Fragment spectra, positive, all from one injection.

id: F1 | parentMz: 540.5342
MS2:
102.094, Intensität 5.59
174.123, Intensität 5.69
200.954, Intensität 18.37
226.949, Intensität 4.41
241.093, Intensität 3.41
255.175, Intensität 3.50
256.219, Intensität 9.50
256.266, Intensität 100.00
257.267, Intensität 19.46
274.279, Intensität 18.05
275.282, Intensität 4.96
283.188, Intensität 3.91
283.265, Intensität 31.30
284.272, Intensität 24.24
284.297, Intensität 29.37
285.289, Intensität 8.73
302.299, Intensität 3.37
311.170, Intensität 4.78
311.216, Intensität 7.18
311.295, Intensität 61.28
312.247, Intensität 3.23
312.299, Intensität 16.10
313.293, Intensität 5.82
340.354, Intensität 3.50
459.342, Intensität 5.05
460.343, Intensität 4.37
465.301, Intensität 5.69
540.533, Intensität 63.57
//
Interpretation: Ion formula probably C34H70NO3+. This scan alone may not settle the call. Elutes at 7.9 min.

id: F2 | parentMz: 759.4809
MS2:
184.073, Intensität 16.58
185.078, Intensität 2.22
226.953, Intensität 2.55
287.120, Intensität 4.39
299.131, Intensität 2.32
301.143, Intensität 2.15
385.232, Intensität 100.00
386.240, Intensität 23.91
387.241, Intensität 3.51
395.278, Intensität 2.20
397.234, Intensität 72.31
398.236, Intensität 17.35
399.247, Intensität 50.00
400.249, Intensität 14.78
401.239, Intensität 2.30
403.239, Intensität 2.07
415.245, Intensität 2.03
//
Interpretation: Ion formula probably C39H74KN2NaO6P+. This ion alone may not settle the call. Elutes at 7.9 min.

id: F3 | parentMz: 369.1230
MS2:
105.070, Intensität 2.49 "C8H9+"
107.052, Intensität 6.16
109.064, Intensität 3.12 "C7H9O+"
153.015, Intensität 2.92
165.071, Intensität 40.80 "C13H9+"
166.078, Intensität 61.23
167.084, Intensität 11.15
178.079, Intensität 2.63
179.086, Intensität 13.39 "C14H11+"
180.093, Intensität 6.35
181.098, Intensität 13.17
182.109, Intensität 2.26
189.032, Intensität 5.73
196.089, Intensität 4.34
197.095, Intensität 7.64
199.114, Intensität 2.15
241.102, Intensität 7.45 "C19H13+"
243.057, Intensität 10.73
255.118, Intensität 3.27 "C20H15+"
256.122, Intensität 6.31
261.068, Intensität 42.16
262.066, Intensität 7.40
275.083, Intensität 2.93 "C15H16O3P+ (C6H6O lost)"
277.060, Intensität 3.15 "C14H14O4P+ (C7H8 lost)"
279.080, Intensität 24.13
280.080, Intensität 5.03
329.238, Intensität 6.51
369.123, Intensität 100.00 "C21H22O4P+ precursor"
//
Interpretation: C21H22O4P+; most likely C21H21O4P as [M+H]+. No structure assigned. Class: Organic phosphoric acids and derivatives. Confidence 0.99. Elutes at 6.7 min.
Chance of each structure for C21H21O4P [M+H]+: Tri-o-tolyl phosphate, Cc1ccccc1OP(=O)(Oc1ccccc1C)Oc1ccccc1C: 0.21 | Tris(4-methylphenyl) phosphate, Cc1ccc(OP(=O)(Oc2ccc(C)cc2)Oc2ccc(C)cc2)cc1: 0.15 | Tri-m-Tolyl Phosphate, Cc1cccc(OP(=O)(Oc2cccc(C)c2)Oc2cccc(C)c2)c1: 0.11 | Cc1ccc(OP(=O)(Oc2cccc(C)c2)Oc2cccc(C)c2)cc1: 0.03 | other: 0.50

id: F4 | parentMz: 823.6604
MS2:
146.980, Intensität 2.21
184.074, Intensität 9.66
399.247, Intensität 6.83 "C23H36NaO4+"
411.261, Intensität 4.27 "C28H36NaO+"
413.265, Intensität 8.84
423.324, Intensität 18.74
424.270, Intensität 2.46
424.333, Intensität 4.13
437.315, Intensität 2.75
441.332, Intensität 4.53
445.304, Intensität 2.19
447.227, Intensität 2.88
447.346, Intensität 2.26
451.373, Intensität 100.00
452.374, Intensität 12.12
//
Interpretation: Composition C54H88NaO4+; not identified further. This scan alone may not settle the call. Confidence 0.92. Elutes at 8.0 min.
Chance of each structure for C27H44O2 [2M+Na]+: 7-Oxocholesterol, CC(C)CCCC(C)C1CCC2C3C(=O)C=C4CC(O)CCC4(C)C3CCC12C: 0.30 | CC(C)CCCC(C)C1CCC2C3CC(O)C4=CC(=O)CCC4(C)C3CCC12C: 0.03 | other: 0.67

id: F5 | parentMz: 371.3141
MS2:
101.060, Intensität 100.00 "C5H9O2+"
102.065, Intensität 5.78
111.022, Intensität 9.10
111.044, Intensität 62.01 "C6H7O2+"
111.080, Intensität 6.31 "C7H11O+"
112.045, Intensität 6.58
129.055, Intensität 70.21 "C6H9O3+"
130.056, Intensität 5.65
147.065, Intensität 32.57 "C6H11O4+"
163.112, Intensität 6.45 "C11H15O+"
253.196, Intensität 5.25
//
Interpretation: [M+H]+ of C22H42O4, probably Di(2-ethylhexyl) adipate, CCCCC(CC)COC(=O)CCCCC(=O)OCC(CC)CCCC. Confidence 0.84. Elutes at 8.2 min.
Chance of each structure for C22H42O4 [M+H]+: Di(2-ethylhexyl) adipate, CCCCC(CC)COC(=O)CCCCC(=O)OCC(CC)CCCC: 0.84 | other: 0.16

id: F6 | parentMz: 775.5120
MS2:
184.074, Intensität 4.66
287.124, Intensität 2.54
397.232, Intensität 21.13 "C23H34NaO4+"
398.231, Intensität 6.78
399.248, Intensität 100.00 "C23H36NaO4+"
400.253, Intensität 27.03
401.256, Intensität 5.09
//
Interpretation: Ion formula probably C46H72NaO8+. Confidence 0.74. Elutes at 7.9 min.

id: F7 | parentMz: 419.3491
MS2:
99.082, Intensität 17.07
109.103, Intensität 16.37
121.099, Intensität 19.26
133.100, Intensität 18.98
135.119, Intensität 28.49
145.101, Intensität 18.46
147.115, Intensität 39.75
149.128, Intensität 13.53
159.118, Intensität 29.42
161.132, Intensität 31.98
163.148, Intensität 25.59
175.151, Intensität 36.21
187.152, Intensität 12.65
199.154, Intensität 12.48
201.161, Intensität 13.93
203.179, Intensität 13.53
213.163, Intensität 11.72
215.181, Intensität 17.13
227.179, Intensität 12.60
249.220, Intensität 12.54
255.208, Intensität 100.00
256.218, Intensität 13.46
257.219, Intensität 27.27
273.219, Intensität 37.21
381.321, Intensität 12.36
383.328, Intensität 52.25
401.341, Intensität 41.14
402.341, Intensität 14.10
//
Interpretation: Composition C27H47O3+; not identified further. Some main peaks are unassigned, so the spectrum may be mixed. Elutes at 7.6 min.

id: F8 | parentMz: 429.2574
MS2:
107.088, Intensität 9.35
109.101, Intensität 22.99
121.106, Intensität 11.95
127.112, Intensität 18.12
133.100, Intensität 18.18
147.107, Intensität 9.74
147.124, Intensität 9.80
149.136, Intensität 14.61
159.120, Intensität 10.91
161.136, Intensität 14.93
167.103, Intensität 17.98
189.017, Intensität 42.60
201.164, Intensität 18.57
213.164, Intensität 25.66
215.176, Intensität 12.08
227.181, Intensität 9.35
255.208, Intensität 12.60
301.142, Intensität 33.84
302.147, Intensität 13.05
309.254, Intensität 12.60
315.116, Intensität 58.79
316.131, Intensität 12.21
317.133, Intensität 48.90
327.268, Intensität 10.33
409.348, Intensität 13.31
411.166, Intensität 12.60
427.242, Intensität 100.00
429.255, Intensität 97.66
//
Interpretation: Small ions: 147.124 C5H15N4O+, 109.101 C8H13+. Elutes at 7.4 min.

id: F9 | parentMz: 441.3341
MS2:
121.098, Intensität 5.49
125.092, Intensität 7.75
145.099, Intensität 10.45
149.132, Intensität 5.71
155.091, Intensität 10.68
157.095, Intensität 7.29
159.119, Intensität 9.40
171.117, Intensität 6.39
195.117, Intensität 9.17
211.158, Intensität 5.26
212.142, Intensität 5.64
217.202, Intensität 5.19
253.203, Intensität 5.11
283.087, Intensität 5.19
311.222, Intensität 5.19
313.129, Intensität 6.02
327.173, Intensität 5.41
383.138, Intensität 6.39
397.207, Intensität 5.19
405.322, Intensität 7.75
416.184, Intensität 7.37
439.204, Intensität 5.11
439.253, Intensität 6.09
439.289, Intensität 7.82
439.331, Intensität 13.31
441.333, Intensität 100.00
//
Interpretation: Composition C29H45O3+; not identified further. This scan alone may not settle the call. Elutes at 7.0 min.

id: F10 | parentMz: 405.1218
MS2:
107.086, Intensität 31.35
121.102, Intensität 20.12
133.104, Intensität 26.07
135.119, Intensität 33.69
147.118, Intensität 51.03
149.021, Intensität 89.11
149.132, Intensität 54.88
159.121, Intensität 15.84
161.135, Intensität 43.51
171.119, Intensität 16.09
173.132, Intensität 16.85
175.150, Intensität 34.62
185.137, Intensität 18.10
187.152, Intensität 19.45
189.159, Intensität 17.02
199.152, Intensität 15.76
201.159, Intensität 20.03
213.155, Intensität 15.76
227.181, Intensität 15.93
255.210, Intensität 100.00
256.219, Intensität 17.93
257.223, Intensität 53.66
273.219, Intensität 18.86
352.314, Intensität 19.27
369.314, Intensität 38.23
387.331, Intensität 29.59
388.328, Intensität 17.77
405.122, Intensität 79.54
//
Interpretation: Ion formula probably C22H23NaO4P+. This ion alone may not settle the call. Some main peaks are unassigned, so the spectrum may be mixed. Elutes at 6.9 min.

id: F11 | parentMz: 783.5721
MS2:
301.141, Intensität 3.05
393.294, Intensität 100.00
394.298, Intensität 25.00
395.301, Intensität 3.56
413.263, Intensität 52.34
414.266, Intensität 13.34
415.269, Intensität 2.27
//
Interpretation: Ion formula probably C44H81NO8P+. What was isolated is the M+1 isotope of that ion. Confidence 0.73. Elutes at 8.2 min.

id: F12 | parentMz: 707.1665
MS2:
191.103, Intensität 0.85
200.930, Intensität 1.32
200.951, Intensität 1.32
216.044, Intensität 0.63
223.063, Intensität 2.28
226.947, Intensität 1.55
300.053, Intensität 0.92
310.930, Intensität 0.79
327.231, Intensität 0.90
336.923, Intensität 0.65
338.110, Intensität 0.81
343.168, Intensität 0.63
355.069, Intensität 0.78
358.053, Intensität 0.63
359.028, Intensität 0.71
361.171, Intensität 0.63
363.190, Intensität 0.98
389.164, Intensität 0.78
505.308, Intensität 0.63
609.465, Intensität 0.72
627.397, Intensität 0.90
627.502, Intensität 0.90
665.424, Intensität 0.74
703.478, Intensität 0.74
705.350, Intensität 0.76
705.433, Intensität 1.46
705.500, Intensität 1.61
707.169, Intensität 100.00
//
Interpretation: Likely siloxane background ion. This scan alone may not settle the call. Confidence 0.93. Elutes at 8.6 min.

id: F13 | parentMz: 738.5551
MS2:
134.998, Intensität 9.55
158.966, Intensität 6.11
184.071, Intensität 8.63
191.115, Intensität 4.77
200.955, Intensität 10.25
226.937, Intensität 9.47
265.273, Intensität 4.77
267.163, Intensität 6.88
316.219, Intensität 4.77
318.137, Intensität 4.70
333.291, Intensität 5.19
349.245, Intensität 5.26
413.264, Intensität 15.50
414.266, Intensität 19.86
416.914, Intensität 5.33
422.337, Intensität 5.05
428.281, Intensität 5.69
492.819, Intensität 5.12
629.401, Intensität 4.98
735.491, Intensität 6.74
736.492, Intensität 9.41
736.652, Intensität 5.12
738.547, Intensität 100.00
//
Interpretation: Ion formula probably C41H77N3O6P+. This ion alone may not settle the call. Elutes at 8.5 min.

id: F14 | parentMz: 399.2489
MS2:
95.086, Intensität 38.01 "C7H11+"
107.086, Intensität 20.83 "C8H11+"
109.102, Intensität 24.22 "C8H13+"
121.099, Intensität 16.19
133.102, Intensität 17.77 "C10H13+"
135.115, Intensität 31.91 "C10H15+"
145.101, Intensität 30.03 "C11H13+"
147.116, Intensität 17.70 "C11H15+"
157.102, Intensität 42.58 "C12H13+"
159.119, Intensität 31.25
161.094, Intensität 20.79 "C11H13O+"
173.097, Intensität 16.43 "C12H13O+"
173.132, Intensität 22.85 "C13H17+"
175.112, Intensität 70.51 "C12H15O+"
177.130, Intensität 17.87
187.151, Intensität 16.30
189.015, Intensität 38.79 "C3H10O7P+"
189.127, Intensität 18.01 "C13H17O+"
197.130, Intensität 19.76
201.131, Intensität 16.81
215.147, Intensität 20.72
253.187, Intensität 16.64
271.201, Intensität 15.27
287.127, Intensität 18.49 "C10H24O7P+"
301.142, Intensität 42.92 "C11H26O7P+ (C7H14 lost)"
365.321, Intensität 40.28
383.328, Intensität 100.00
399.250, Intensität 88.18 "C18H40O7P+ precursor"
//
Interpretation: Composition C18H40O7P+; not identified further. Class: Organic phosphoric acids and derivatives. This scan alone may not settle the call. Confidence 0.91. Elutes at 8.0 min.

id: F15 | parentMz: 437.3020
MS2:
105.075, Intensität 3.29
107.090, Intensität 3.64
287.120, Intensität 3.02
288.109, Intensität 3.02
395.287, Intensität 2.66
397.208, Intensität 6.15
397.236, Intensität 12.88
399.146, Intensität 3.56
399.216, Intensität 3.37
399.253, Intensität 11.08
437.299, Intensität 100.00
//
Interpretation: Composition C27H42NaO3+; not identified further. This ion alone may not settle the call. Elutes at 7.9 min.

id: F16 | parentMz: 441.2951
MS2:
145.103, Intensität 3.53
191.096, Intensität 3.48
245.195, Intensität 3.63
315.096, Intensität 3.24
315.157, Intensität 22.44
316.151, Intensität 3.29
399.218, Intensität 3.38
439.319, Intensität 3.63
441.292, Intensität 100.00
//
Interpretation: Ion formula probably C26H42NaO4+. Elutes at 8.4 min.

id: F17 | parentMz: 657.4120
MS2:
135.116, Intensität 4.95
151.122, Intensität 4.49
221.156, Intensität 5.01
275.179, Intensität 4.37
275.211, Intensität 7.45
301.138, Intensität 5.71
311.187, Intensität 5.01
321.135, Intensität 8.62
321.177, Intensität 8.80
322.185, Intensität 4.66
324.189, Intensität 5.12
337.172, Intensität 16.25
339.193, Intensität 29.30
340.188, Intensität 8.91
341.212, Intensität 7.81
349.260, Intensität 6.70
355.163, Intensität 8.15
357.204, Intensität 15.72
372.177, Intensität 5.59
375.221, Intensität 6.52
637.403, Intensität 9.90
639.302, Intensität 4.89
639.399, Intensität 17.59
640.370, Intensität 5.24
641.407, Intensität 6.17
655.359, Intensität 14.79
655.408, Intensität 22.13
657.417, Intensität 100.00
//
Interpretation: Neutral losses: H2O to 639.399, HF to 637.403. Elutes at 7.7 min.

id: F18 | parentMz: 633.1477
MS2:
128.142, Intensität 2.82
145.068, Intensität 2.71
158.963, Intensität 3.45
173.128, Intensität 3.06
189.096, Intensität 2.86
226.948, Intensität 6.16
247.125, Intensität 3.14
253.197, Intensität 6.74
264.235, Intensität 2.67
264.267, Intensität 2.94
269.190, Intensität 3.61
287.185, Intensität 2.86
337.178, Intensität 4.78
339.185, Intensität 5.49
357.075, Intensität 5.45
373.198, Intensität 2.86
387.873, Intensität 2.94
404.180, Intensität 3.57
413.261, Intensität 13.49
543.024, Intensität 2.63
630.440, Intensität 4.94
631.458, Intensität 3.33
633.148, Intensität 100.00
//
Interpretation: Likely siloxane background ion. This scan alone may not settle the call. Confidence 0.93. Elutes at 8.1 min.

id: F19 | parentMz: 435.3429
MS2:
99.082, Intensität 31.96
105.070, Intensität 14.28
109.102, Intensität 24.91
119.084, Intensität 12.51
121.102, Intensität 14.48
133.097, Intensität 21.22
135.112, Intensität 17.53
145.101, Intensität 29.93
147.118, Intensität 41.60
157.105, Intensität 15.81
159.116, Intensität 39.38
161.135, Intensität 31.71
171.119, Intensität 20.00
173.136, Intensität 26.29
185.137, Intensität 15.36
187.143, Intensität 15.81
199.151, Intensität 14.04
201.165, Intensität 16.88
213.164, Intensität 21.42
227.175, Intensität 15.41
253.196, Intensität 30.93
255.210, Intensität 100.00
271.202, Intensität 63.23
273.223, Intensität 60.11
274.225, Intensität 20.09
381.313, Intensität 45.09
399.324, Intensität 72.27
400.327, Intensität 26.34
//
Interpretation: Ion formula probably C27H47O4+. Some main peaks are unassigned, so the spectrum may be mixed. Elutes at 6.6 min.

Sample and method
Source given for the study: animalia
Instrument: maXis
Preparation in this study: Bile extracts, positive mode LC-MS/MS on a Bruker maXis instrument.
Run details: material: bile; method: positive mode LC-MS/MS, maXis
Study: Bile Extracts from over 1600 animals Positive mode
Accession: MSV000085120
